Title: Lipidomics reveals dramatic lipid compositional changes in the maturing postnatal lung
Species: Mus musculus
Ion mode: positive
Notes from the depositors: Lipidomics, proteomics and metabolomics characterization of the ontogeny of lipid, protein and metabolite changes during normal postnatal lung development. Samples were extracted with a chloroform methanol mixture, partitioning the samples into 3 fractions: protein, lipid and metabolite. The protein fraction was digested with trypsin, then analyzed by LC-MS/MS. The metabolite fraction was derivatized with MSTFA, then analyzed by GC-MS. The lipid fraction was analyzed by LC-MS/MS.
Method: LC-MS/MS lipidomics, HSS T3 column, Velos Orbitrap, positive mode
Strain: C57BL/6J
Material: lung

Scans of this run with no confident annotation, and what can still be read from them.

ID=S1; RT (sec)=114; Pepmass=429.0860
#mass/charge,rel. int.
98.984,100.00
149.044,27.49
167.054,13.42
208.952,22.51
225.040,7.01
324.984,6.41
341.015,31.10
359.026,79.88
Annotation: Reads as siloxane background ion. (p = 0.95)

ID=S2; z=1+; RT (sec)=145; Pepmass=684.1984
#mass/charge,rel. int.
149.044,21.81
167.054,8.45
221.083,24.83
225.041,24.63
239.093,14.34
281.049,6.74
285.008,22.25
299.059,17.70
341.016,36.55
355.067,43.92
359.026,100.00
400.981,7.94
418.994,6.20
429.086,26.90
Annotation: Reads as siloxane background ion. (p = 0.95)

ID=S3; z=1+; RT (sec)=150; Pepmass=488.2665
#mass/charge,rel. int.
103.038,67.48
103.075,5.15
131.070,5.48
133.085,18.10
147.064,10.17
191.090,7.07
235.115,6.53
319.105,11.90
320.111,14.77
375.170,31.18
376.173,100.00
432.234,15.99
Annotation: Small ions: 131.070 C6H11O3+, 103.075 C5H11O2+, 103.038 C4H7O3+.

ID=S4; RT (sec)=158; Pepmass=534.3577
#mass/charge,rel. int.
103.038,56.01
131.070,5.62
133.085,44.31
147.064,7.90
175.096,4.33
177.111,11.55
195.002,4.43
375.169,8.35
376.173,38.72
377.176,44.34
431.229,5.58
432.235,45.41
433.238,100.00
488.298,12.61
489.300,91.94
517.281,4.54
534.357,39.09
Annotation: Neutral losses: C2H7N to 489.300. Small ions: 133.085 C6H13O3+, 131.070 C6H11O3+, 103.038 C4H7O3+. Possible markers: 133.085 (polyethylene glycol unit).

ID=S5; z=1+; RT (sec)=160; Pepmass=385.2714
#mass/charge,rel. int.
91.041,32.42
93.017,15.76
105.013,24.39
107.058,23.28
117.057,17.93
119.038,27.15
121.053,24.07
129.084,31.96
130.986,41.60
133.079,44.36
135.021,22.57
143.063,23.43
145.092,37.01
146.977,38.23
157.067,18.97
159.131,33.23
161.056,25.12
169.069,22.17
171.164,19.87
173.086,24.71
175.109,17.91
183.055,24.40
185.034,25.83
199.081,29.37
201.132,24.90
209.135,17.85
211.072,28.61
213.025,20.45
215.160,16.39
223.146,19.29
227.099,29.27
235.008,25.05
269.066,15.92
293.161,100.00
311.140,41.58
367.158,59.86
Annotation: Composition C25H37O3+; not identified further. This scan alone may not settle the call. Some main peaks are unassigned, so the spectrum may be mixed.

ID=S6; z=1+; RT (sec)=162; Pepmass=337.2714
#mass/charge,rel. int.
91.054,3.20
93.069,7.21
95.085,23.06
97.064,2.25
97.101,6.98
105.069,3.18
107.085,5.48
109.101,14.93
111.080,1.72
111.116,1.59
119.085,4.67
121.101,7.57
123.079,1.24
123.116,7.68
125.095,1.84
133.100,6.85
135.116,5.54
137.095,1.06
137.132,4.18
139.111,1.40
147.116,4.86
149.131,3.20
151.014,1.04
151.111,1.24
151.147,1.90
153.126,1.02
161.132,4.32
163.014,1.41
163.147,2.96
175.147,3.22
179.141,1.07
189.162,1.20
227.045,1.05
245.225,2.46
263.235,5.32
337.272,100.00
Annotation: Probably MG 18:2, C21H38O4, as [M+H-H2O]+. (p = 0.72).
Annotated peaks: 337.272 C21H37O3+ precursor | 263.235 C18H31O+ loss of C3H6O2 | 245.225 C18H29+ loss of C3H8O3 | 189.162 C14H21+ | 179.141 C12H19O+ | 175.147 C13H19+ | 163.147 C12H19+ | 161.132 C12H17+ | 153.126 C10H17O+ | 151.147 C11H19+ | 151.111 C10H15O+ | 149.131 C11H17+ | 147.116 C11H15+ | 139.111 C9H15O+ | 137.132 C10H17+ | 137.095 C9H13O+ | 135.116 C10H15+ | 133.100 C10H13+ | 125.095 C8H13O+ | 123.116 C9H15+ | 123.079 C8H11O+ | 121.101 C9H13+ | 119.085 C9H11+ | 111.116 C8H15+ | 111.080 C7H11O+ | 109.101 C8H13+ | 107.085 C8H11+ | 105.069 C8H9+ | 97.101 C7H13+ | 97.064 C6H9O+ | 95.085 C7H11+ | 93.069 C7H9+ | 91.054 C7H7+

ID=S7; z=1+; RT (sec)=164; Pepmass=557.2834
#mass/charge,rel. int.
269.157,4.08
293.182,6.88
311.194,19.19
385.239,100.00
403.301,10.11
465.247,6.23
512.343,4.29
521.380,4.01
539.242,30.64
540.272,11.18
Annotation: Tentative composition C28H46O9P+. This scan alone may not settle the call.

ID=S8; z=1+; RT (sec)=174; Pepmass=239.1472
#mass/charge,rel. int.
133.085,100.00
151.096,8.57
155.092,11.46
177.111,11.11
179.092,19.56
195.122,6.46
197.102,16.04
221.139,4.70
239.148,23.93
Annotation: Tentatively pentaethylene glycol, OCCOCCOCCOCCOCCO (C10H22O6, [M+H]+). This spectrum alone may not be enough to confirm it. (p = 0.65).
Annotated peaks: 239.148 C10H23O6+ precursor | 195.122 C8H19O5+ loss of C2H4O | 177.111 C8H17O4+ loss of C2H6O2 | 151.096 C6H15O4+ loss of C4H8O2 | 133.085 C6H13O3+
Ranked candidates for C10H22O6 [M+H]+: pentaethylene glycol, OCCOCCOCCOCCOCCO: 0.65 | other: 0.35

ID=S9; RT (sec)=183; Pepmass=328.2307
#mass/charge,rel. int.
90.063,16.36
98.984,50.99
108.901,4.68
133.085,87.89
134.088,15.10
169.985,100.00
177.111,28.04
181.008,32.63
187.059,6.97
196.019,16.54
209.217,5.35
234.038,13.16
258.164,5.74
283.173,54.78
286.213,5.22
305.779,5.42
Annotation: Tentative composition C14H34NO7+. This scan alone may not settle the call.

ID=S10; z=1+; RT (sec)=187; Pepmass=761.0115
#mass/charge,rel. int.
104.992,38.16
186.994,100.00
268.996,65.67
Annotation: Probably not a sample metabolite as such: salt cluster ion, C18H27O18Na10+. (p = 0.85)

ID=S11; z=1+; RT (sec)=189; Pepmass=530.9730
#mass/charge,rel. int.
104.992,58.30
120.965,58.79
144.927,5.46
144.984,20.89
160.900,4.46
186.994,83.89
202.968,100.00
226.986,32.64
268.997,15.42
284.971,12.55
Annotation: Reads as inorganic or metal-containing ion. (p = 0.80)

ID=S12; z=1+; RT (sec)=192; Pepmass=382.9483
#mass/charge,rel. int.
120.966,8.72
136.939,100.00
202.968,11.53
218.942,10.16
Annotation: Reads as inorganic or metal-containing ion. (p = 0.80)

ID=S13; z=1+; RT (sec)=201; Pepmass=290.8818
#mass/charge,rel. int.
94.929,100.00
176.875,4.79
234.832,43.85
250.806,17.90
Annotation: Reads as inorganic or metal-containing ion. (p = 0.80)

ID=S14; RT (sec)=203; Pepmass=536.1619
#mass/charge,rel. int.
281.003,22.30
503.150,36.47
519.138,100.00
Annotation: Reads as siloxane background ion. This scan alone may not settle the call. (p = 0.93)

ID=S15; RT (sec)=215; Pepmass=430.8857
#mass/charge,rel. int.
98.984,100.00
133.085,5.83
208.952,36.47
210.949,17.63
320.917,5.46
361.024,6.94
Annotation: Reads as inorganic or metal-containing ion. (p = 0.80)

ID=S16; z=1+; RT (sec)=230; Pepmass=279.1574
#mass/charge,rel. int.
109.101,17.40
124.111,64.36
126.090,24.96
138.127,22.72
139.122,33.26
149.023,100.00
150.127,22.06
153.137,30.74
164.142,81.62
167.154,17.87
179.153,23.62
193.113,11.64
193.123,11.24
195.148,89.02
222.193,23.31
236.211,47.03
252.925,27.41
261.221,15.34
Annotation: Tentative composition C16H23O4+. This scan alone may not settle the call.
